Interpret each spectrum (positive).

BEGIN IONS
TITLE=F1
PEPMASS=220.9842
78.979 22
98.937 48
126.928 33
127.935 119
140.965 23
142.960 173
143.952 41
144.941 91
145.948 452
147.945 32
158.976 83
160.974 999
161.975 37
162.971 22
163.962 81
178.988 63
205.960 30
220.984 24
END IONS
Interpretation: Likely inorganic or metal-containing ion. Estimated probability 0.80. Elutes at 0.5 min.

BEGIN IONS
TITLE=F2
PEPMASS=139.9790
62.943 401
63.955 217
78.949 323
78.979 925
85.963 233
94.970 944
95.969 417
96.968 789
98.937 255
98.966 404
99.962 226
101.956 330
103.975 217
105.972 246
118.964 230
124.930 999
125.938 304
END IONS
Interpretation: Likely inorganic or metal-containing ion. Estimated probability 0.80. Elutes at 0.5 min.

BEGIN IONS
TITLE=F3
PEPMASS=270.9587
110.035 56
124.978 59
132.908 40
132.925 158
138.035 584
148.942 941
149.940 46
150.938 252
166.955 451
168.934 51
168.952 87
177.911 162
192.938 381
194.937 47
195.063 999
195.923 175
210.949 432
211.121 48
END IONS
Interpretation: Likely inorganic or metal-containing ion. Estimated probability 0.80. Elutes at 0.8 min.

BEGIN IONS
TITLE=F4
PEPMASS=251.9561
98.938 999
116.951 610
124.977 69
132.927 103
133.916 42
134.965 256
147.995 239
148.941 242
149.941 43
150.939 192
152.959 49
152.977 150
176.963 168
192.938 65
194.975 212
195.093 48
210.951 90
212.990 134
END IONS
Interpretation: Likely inorganic or metal-containing ion. Estimated probability 0.80. Elutes at 0.8 min.

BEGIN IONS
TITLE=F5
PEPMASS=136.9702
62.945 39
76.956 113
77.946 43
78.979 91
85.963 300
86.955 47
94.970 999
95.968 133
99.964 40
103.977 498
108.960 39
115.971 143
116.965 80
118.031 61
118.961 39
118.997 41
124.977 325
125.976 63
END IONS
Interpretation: Likely inorganic or metal-containing ion. Estimated probability 0.80. Elutes at 1.0 min.

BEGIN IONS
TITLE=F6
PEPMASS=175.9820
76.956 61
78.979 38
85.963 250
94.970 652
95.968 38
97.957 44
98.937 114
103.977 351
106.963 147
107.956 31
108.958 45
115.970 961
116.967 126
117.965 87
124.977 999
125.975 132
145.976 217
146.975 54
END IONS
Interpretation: Likely inorganic or metal-containing ion. Estimated probability 0.80. Elutes at 1.0 min.

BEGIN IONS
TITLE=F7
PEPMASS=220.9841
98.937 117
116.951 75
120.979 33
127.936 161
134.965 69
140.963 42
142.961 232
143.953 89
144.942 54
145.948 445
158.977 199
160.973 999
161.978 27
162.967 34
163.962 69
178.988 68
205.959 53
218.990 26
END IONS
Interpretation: Likely inorganic or metal-containing ion. Estimated probability 0.80. Elutes at 1.1 min.

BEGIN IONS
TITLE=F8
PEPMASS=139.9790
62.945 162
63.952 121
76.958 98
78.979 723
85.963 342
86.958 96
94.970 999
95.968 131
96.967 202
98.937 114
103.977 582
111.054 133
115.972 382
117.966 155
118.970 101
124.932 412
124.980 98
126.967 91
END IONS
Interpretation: Likely inorganic or metal-containing ion. Estimated probability 0.80. Elutes at 1.2 min.

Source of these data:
Study organism: Paenibacillus
Mass spectrometer: impact HD
Project: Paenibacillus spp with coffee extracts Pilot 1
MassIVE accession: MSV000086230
